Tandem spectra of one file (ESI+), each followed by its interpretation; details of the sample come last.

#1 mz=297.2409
* 279.2318;999 "C18H31O2+"
* 169.1221;689 "C10H17O2+"
* 280.2345;354
* 277.2164;346
* 251.2361;262 "C17H31O+"
* 259.2095;259
* 127.1119;244 "C8H15O+"
* 155.1411;226 "C10H19O+"
* 257.2451;226
* 109.0998;219 "C8H13+"
* 137.1319;204 "C10H17+"
* 249.2201;204 "C17H29O+"
* 261.2211;200 "C18H29O+"
* 107.0860;193 "C8H11+"
Assignment: Best ion formula, uncertain: C18H33O3+. tR 6.3 min.

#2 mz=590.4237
* 590.4239;999 "C31H60NO9+ (precursor)"
* 573.3983;502 "C31H57O9+"
* 574.3993;192
* 291.2314;120 "C19H31O2+"
* 121.0638;113 "C8H9O+"
* 447.2593;110 "C22H39O9+"
* 177.1121;99
* 575.4095;90
* 379.1498;78
* 529.3705;75 "C29H53O8+"
* 588.4065;71
* 247.2064;66 "C17H27O+"
* 485.3412;65 "C27H49O7+"
* 335.2587;59
Assignment: Ion C31H60NO9+, likely [M+NH4]+ of C31H56O9; structure open. This scan alone may not settle the call. tR 6.4 min.
Chance of each structure for C31H56O9 [M+NH4]+: CCCCCCCCCc1ccc(OCCOCCOCCOCCOCCOCCOCCOCCO)cc1 0.42 | CCCCCCC(C)(C)c1ccc(OCCOCCOCCOCCOCCOCCOCCOCCO)cc1 0.03 | not listed 0.55

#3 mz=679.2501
* 365.1341;999
* 351.1186;739
* 337.1024;388
* 366.1373;341
* 352.1213;212
* 338.1069;132
* 367.1412;97
* 339.1064;76
* 677.3962;63
* 353.2296;57
* 105.0338;56 "C7H5O+"
* 340.1150;50
* 365.2133;47
* 161.0966;40
Assignment: Ion C38H40NaO10+, likely [2M+Na]+ of C19H20O5; structure open. Another ion of the same compound would help confirm this. tR 5.7 min.

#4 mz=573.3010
* 313.2725;999 "C19H37O3+"
* 555.2901;236 "C25H48O11P+"
* 314.2772;222
* 537.2830;124 "C25H46O10P+"
* 365.1383;118
* 261.1104;110
* 155.0094;97 "C3H8O5P+"
* 337.1032;90
* 393.2397;84 "C19H38O6P+"
* 317.0609;68 "C9H18O10P+"
* 556.2914;60
* 335.0685;53 "C9H20O11P+"
* 98.9835;51 "H4O4P+"
* 571.3948;42
Assignment: A weak lead: LPI 16:0, C25H49O12P, [M+H]+. tR 5.9 min.

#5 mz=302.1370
* 163.0746;999 "C10H11O2+"
* 164.0793;224
* 105.0330;167 "C7H5O+"
* 106.0393;74
* 265.1366;45
* 283.1333;44
* 165.0761;42
* 285.1810;42
* 173.1094;40
* 209.0690;40
* 240.1328;40
* 243.1863;39
* 252.2415;39
* 263.8949;39
Assignment: Best ion formula, uncertain: C17H20NO4+. Another ion of the same compound would help confirm this. tR 5.8 min.

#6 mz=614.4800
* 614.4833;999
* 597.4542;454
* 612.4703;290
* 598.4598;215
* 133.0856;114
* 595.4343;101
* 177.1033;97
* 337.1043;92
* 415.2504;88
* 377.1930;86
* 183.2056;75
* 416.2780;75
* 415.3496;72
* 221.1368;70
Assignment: Composition C31H68NO10+; not identified further. This scan alone may not settle the call. tR 6.5 min.

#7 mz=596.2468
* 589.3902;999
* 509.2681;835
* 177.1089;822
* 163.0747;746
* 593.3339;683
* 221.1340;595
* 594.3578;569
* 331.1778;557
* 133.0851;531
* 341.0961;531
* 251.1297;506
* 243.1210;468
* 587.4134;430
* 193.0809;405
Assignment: Best ion formula, uncertain: C32H38NO10+. This scan alone may not settle the call. tR 6.4 min.

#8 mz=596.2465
* 163.0751;999 "C10H11O2+"
* 149.0591;559 "C9H9O2+"
* 105.0333;543 "C7H5O+"
* 341.1020;314 "C19H17O6+"
* 193.0857;247 "C11H13O3+"
* 221.1157;160 "C13H17O3+"
* 164.0777;100
* 150.0621;91
* 399.1424;86 "C22H23O7+"
* 342.1054;74
* 369.1346;58
* 194.0873;45
* 596.2503;35 "C32H38NO10+ (precursor)"
* 106.0364;34
Assignment: Ion C32H38NO10+, likely [M+NH4]+ of C32H34O10; structure open. tR 6.5 min.

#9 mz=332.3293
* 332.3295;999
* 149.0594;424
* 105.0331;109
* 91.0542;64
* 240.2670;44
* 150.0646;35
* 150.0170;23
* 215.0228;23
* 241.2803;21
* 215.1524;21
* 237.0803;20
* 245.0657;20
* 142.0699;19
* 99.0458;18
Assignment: Best ion formula, uncertain: C23H42N+. tR 6.2 min.

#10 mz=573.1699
* 573.1725;999 "C30H30NaO10+ (precursor)"
* 365.1342;55
* 337.1021;26
* 149.0613;21
* 366.1392;16
* 233.0785;14
* 105.0322;13
* 261.1074;13 "C13H18NaO4+"
* 399.2326;13
* 227.1281;10 "C12H19O4+"
* 553.3406;9
* 539.3603;9
* 171.1013;8 "C9H15O3+"
* 554.4426;8
Assignment: Ion C30H30NaO10+, likely [M+Na]+ of C30H30O10; structure open. Another ion of the same compound would help confirm this. tR 6.0 min.

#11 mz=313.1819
* 149.0595;999 "C9H9O2+"
* 105.0345;300 "C7H5O+"
* 150.0582;119
* 279.2278;102
* 137.1000;84
* 160.9882;76
* 92.0585;67
* 95.0855;67 "C7H11+"
* 141.1314;67
* 191.1091;67
* 243.1337;67 "C16H19O2+"
* 186.1533;64
* 165.1272;61 "C11H17O+"
* 175.1480;61 "C13H19+"
Assignment: Best ion formula, uncertain: C20H25O3+. tR 5.9 min.

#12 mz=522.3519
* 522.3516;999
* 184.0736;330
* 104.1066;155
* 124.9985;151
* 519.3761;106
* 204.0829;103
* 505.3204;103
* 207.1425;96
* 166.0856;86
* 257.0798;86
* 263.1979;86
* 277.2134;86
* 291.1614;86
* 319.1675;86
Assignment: Best ion formula, uncertain: C26H53NO7P+. This scan alone may not settle the call. tR 6.0 min.

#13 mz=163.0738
* 105.0329;999 "C7H5O+"
* 163.0747;713 "C10H11O2+ (precursor)"
* 106.0361;125
* 119.9571;46
* 127.9758;40
* 119.0855;38
* 161.0942;38
Assignment: Best ion formula, uncertain: C10H11O2+. tR 5.8 min.
Chance of each structure for C10H10O2 [M+H]+: Allyl benzoate, C=CCOC(=O)c1ccccc1 0.32 | Benzoylacetone, CC(=O)CC(=O)c1ccccc1 0.03 | not listed 0.65

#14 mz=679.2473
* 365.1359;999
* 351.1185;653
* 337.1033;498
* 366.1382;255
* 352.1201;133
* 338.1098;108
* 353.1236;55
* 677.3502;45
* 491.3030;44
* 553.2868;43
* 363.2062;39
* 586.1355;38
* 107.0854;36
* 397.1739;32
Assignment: Best ion formula, uncertain: C35H35N8O5S+. This scan alone may not settle the call. tR 5.7 min.

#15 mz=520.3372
* 520.3390;999 "C26H51NO7P+ (precursor)"
* 184.0725;221
* 104.1066;88 "C5H14NO+"
* 124.9991;85 "C2H6O4P+"
* 163.0753;40 "C10H11O2+"
* 502.3272;39 "C26H49NO6P+"
* 166.0607;23 "C5H13NO3P+"
* 117.0906;16 "C6H13O2+"
* 105.1109;13
* 503.3282;13
* 221.1166;11 "C13H17O3+"
* 98.9839;11 "H4O4P+"
* 105.0325;10 "C7H5O+"
* 518.3141;8
Assignment: Ion C26H51NO7P+, likely [M+H]+ of C26H50NO7P; structure open. Class: Glycerophospholipids. tR 5.6 min.

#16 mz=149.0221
* 149.0229;999 "C8H5O3+ (precursor)"
* 121.0270;213 "C7H5O2+"
* 105.0327;83 "C7H5O+"
* 106.0387;47
Assignment: Best ion formula, uncertain: C8H5O3+. tR 6.3 min.

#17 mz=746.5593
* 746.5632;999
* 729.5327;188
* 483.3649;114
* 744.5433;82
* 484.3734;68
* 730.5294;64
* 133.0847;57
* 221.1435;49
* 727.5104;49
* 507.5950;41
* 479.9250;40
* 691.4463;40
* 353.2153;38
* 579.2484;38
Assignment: Best ion formula, uncertain: C37H80NO13+. This scan alone may not settle the call. tR 6.5 min.

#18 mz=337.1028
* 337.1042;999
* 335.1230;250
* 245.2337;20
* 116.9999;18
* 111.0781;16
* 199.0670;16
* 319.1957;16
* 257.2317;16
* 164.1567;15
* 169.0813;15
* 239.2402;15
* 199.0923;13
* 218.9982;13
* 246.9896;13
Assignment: Best ion formula, uncertain: C18H18NaO5+. Another ion of the same compound would help confirm this. tR 6.2 min.

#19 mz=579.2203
* 163.0748;999 "C10H11O2+"
* 149.0592;608 "C9H9O2+"
* 193.0847;346 "C11H13O3+"
* 105.0338;267 "C7H5O+"
* 221.1167;146 "C13H17O3+"
* 164.0787;108
* 341.1002;108 "C19H17O6+"
* 399.1418;97 "C22H23O7+"
* 150.0607;79
* 576.4106;76
* 222.1210;50
* 133.0861;40
* 572.4003;35
* 194.0882;34
Assignment: Ion C32H35O10+, likely [M+H]+ of C32H34O10; structure open. Class: Benzene and substituted derivatives. tR 6.5 min.

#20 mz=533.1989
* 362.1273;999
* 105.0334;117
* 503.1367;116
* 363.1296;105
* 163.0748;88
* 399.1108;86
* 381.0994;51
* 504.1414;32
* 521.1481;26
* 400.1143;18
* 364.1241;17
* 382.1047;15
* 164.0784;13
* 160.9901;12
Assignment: Best ion formula, uncertain: C26H26FN8O4+. This scan alone may not settle the call. tR 6.1 min.
Chance of each structure for C26H25FN8O4 [M+H]+: C#CCN(Cc1cc2c(=O)[nH]c(C)nc2cc1C)c1ccc(C(=O)NC(CCc2nn[nH]n2)C(=O)O)c(F)c1 0.43 | not listed 0.57

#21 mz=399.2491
* 199.0728;999
* 299.1613;920 "C12H28O6P+ (*OP(=O)(OCCOCCCC)OCCOCCCC)"
* 399.2498;312 "C18H40O7P+ (precursor)"
* 163.0751;253 "C10H11O2+"
* 300.1637;107
* 200.0754;68
* 143.0092;54 "C2H8O5P+"
* 98.9843;48 "H4O4P+"
* 105.0332;41 "C7H5O+"
* 225.0879;37
* 243.0988;33
* 101.0956;26
* 125.0000;19
* 301.1649;13
Assignment: Likely Tri(butoxyethyl)phosphate, CCCCOCCOP(=O)(OCCOCCCC)OCCOCCCC (C18H39O7P, [M+H]+). Class: Organic phosphoric acids and derivatives. tR 6.1 min.
Chance of each structure for C18H39O7P [M+H]+: Tri(butoxyethyl)phosphate, CCCCOCCOP(=O)(OCCOCCCC)OCCOCCCC 0.89 | not listed 0.11

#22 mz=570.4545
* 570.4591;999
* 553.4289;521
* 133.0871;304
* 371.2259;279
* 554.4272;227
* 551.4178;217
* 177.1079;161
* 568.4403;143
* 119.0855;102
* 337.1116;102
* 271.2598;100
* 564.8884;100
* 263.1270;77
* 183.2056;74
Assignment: Best ion formula, uncertain: C29H64NO9+. This scan alone may not settle the call. tR 6.5 min.

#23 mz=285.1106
* 163.0747;999 "C10H11O2+"
* 105.0334;640 "C7H5O+"
* 164.0773;177
* 106.0377;113
* 217.1941;101
* 235.2198;69
* 269.2043;66
* 175.0085;62
* 246.1501;59
* 155.0431;57
* 213.1479;57
* 123.1132;54
* 261.0350;54
* 98.9805;52
Assignment: Tentatively CC(COC(=O)c1ccccc1)OC(=O)c1ccccc1 (C17H16O4, [M+H]+). Class: Benzene and substituted derivatives. tR 5.8 min.
Chance of each structure for C17H16O4 [M+H]+: CC(COC(=O)c1ccccc1)OC(=O)c1ccccc1 0.65 | 3-benzoyloxypropyl benzoate, O=C(OCCCOC(=O)c1ccccc1)c1ccccc1 0.14 | not listed 0.21

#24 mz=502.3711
* 485.3463;999 "C27H49O7+"
* 502.3706;493 "C27H52NO7+ (precursor)"
* 359.2063;347 "C18H31O7+"
* 486.3483;234
* 177.1117;200
* 133.0847;171
* 335.2567;145
* 360.2117;133
* 121.0640;86 "C8H9O+"
* 487.3568;79
* 499.2805;79
* 253.1413;75 "C14H21O4+"
* 291.2321;69
* 315.1828;69
Assignment: Ion C27H52NO7+, likely [M+NH4]+ of C27H48O7; structure open. This scan alone may not settle the call. tR 6.5 min.
Chance of each structure for C27H48O7 [M+NH4]+: CCCCCCC(C)(C)c1ccc(OCCOCCOCCOCCOCCOCCO)cc1 0.13 | CCCCCCCCCc1ccc(OCCOCCOCCOCCOCCOCCO)cc1 0.03 | not listed 0.84

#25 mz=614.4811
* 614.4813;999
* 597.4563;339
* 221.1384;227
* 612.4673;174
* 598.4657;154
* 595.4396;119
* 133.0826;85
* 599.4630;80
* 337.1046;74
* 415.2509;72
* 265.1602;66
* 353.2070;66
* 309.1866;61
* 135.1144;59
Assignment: Composition C31H68NO10+; not identified further. This scan alone may not settle the call. tR 6.5 min.

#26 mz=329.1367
* 149.0600;999 "C9H9O2+"
* 163.0744;650 "C10H11O2+"
* 105.0337;338 "C7H5O+"
* 119.0480;296 "C8H7O+"
* 91.0548;113 "C7H7+"
* 293.2113;82
* 311.1662;69
* 196.9884;66
* 110.1080;64
* 120.0529;64
* 106.0374;62
* 259.2391;62
* 326.3205;57
* 113.1009;55
Assignment: Ion C19H21O5+, likely [M+H]+ of C19H20O5; structure open. tR 5.7 min.

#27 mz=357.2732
* 163.0741;999 "C10H11O2+"
* 130.0500;590 "C5H8NO3+"
* 129.0651;389 "C5H9N2O2+"
* 147.0772;292 "C5H11N2O3+"
* 105.0335;237 "C7H5O+"
* 211.2040;175 "C14H27O+"
* 357.2721;165 "C19H37N2O4+ (precursor)"
* 228.2319;137 "C14H30NO+"
* 263.2360;123 "C18H31O+"
* 337.2700;112
* 245.2222;91
* 340.2455;73 "C19H34NO4+"
* 339.2615;70 "C19H35N2O3+"
* 175.1497;66
Assignment: [M+H]+ of C19H36N2O4; a weak lead is Gln-C14:0, CCCCCCCCCCCCCC(=O)NC(CCC(N)=O)C(=O)O or something close to it. tR 5.6 min.
Chance of each structure for C19H36N2O4 [M+H]+: Gln-C14:0, CCCCCCCCCCCCCC(=O)NC(CCC(N)=O)C(=O)O 0.31 | 2-amino-5-oxo-5-(tetradecanoylamino)pentanoic acid, CCCCCCCCCCCCCC(=O)NC(=O)CCC(N)C(=O)O 0.08 | not listed 0.61

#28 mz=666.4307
* 666.4330;999 "C33H65NO10P+ (precursor)"
* 184.0729;652
* 124.9992;107 "C2H6O4P+"
* 664.4484;38
* 185.0772;35
* 366.1389;32
* 104.1062;18
* 663.9360;18
* 371.2012;14
* 502.3743;14
* 98.9845;14
* 663.4658;14
* 353.0729;14
* 177.1107;13
Assignment: Likely the lipid PC 25:1;O2 (C33H64NO10P, [M+H]+). tR 6.4 min.

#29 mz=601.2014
* 601.2037;999 "C32H34NaO10+ (precursor)"
* 365.1354;68
* 149.0585;49 "C9H9O2+"
* 366.1379;30
* 105.0337;29 "C7H5O+"
* 233.0775;29
* 261.1062;26 "C13H18NaO4+"
* 422.3546;18
* 178.0780;15
* 583.4408;15
* 599.3377;14
* 431.2914;13
* 221.1337;13 "C17H17+"
* 273.2554;13
Assignment: Best ion formula, uncertain: C32H34NaO10+. Another ion of the same compound would help confirm this. tR 6.4 min.

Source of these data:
Organism or sample type: Homo sapiens
Mass spectrometer: maXis
Material: skin swab
Data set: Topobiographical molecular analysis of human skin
